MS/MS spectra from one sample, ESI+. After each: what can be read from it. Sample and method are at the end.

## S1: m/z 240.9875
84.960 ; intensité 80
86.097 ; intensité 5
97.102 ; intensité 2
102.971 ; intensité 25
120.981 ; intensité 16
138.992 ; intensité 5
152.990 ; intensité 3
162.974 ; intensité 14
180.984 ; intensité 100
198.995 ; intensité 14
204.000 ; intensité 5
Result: Likely inorganic or metal-containing ion. RT 0.7 min.

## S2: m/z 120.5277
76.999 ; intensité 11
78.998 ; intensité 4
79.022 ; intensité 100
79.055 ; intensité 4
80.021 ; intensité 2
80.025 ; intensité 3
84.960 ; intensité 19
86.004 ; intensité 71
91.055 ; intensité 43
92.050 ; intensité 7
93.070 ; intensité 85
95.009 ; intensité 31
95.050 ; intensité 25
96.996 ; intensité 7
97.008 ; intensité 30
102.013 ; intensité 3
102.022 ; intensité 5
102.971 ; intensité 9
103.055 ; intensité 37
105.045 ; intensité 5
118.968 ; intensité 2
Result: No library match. Formula: undetermined. RT 0.8 min.

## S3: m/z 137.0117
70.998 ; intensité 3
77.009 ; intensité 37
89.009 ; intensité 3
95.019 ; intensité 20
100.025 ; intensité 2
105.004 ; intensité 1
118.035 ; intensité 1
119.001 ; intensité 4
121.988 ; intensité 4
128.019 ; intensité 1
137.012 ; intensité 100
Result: Likely magnesium adduct ion: MgC2H9O3S+. RT 0.8 min.

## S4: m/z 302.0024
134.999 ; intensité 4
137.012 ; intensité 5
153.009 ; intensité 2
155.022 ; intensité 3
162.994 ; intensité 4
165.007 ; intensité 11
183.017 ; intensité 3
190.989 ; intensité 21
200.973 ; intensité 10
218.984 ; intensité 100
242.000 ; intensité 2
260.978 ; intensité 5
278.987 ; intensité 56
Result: Likely metal adduct ion. RT 0.9 min.

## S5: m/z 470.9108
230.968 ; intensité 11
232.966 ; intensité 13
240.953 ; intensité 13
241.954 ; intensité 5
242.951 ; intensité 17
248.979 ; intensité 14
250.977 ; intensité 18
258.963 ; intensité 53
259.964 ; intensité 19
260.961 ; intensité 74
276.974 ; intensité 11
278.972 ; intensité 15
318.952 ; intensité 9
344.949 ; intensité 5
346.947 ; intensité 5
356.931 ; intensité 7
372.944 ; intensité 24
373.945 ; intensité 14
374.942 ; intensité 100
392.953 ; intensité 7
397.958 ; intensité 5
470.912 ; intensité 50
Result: Likely inorganic or metal-containing ion. RT 1.0 min.

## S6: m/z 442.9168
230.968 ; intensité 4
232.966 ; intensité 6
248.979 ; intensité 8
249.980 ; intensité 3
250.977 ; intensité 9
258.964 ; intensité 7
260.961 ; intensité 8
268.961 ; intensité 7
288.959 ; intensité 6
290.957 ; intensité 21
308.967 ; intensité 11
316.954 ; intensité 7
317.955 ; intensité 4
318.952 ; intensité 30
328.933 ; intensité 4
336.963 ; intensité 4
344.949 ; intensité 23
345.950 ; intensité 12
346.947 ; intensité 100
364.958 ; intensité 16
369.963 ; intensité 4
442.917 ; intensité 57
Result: Likely inorganic or metal-containing ion. RT 1.0 min.

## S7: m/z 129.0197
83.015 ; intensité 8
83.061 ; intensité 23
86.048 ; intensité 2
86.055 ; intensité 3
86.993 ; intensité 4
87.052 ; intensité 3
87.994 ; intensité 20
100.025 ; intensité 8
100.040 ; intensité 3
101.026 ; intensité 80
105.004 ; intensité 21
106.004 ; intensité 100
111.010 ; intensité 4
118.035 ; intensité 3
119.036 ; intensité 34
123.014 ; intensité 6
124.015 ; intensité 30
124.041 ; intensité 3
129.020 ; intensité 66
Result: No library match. Formula: undetermined. Precursor loses CO to 101.026. RT 1.1 min.

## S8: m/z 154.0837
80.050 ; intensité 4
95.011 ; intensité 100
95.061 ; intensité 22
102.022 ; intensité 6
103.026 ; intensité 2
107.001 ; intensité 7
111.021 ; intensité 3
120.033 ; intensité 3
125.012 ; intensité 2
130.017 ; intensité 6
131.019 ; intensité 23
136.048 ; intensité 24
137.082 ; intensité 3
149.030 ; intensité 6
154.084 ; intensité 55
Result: [M+Na]+ of C6H13NO2; a weak lead is Leucine, CC(C)CC(N)C(=O)O or something close to it. This ion alone may not settle the call. RT 1.2 min.
Fragment ions: 154.084 C6H13NNaO2+ precursor; 95.011 C3H4NaO2+ (loss of C3H9N); 80.050 C5H6N+ (loss of CH7NaO2)

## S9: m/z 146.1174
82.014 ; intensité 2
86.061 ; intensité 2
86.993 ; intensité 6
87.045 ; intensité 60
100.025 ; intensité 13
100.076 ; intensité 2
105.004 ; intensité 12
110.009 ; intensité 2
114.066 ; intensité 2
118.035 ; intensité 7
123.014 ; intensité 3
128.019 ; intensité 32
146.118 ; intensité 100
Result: The ion is C7H16NO2+. RT 1.2 min.

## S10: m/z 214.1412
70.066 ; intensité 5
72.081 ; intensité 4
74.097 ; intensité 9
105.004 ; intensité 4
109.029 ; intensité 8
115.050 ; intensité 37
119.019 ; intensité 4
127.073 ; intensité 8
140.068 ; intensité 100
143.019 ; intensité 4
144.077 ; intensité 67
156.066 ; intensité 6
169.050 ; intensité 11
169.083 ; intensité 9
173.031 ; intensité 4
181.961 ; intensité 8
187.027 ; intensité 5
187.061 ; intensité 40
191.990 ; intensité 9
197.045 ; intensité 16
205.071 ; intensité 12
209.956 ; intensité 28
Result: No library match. Formula: undetermined. Low-mass fragments fit 144.077 C5H10N3O2+, 74.097 C4H12N+. RT 1.2 min.

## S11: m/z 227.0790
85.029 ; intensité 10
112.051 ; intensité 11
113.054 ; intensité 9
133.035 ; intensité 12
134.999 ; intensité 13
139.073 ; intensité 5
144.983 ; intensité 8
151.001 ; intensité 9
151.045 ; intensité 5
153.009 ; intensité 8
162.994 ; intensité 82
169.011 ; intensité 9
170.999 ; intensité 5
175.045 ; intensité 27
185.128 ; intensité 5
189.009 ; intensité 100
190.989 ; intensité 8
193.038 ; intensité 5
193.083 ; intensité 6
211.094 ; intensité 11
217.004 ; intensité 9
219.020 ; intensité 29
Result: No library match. Formula: undetermined. Low-mass fragments fit 112.051 C4H6N3O+, 85.029 C4H5O2+. RT 1.2 min.

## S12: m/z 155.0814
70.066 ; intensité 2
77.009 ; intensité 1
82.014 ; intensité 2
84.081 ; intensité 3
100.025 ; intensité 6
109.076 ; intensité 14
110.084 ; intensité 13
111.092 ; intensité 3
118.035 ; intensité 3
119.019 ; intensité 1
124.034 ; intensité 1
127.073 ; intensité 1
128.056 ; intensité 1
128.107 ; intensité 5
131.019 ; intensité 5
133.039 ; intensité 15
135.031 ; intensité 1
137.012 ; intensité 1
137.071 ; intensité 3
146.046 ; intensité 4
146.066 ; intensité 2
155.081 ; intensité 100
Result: C7H11N2O2+; most likely C7H10N2O2 as [M+H]+. No structure assigned. RT 1.2 min.

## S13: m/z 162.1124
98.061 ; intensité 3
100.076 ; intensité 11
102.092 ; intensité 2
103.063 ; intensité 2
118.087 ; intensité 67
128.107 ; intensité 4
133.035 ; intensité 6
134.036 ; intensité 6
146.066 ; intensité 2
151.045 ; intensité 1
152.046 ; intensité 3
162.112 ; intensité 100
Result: C7H16NO3+; most likely C7H16NO3 as [M]+. No structure assigned. RT 1.2 min.
Possible structures for C7H16NO3 [M]+ (probability): C[N+](C)(C)CC(=O)OCCO (in silico) (0.17); something else (0.83)
Fragment ions: 162.112 C7H16NO3+ precursor; 118.087 C5H12NO2+ (loss of C2H4O); 100.076 C5H10NO+ (loss of C2H6O2); 98.061 C5H8NO+ (loss of C2H8O2)

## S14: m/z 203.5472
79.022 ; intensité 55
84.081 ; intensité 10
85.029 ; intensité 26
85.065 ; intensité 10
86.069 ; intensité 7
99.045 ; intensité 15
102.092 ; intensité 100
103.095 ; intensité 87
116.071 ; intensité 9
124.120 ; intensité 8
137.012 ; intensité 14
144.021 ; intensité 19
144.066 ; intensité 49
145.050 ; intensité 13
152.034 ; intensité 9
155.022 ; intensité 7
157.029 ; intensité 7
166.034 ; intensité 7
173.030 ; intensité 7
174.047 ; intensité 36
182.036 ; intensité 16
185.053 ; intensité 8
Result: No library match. Formula: undetermined. RT 1.4 min.

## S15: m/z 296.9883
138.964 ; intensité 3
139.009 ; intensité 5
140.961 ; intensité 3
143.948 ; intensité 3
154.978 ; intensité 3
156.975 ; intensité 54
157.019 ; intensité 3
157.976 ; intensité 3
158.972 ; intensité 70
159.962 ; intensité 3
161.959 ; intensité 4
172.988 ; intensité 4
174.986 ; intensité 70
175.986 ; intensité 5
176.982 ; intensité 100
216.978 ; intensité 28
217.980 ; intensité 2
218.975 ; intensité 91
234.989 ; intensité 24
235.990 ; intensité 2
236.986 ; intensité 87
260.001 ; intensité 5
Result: Likely inorganic or metal-containing ion. RT 1.4 min.

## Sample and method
Species named by the depositors: Streptomyces
Acquired on: Q Exactive
Study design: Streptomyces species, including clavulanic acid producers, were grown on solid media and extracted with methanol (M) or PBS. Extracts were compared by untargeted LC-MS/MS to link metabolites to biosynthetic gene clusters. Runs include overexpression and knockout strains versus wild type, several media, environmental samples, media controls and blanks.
Sample metadata: extract: methanol
Project: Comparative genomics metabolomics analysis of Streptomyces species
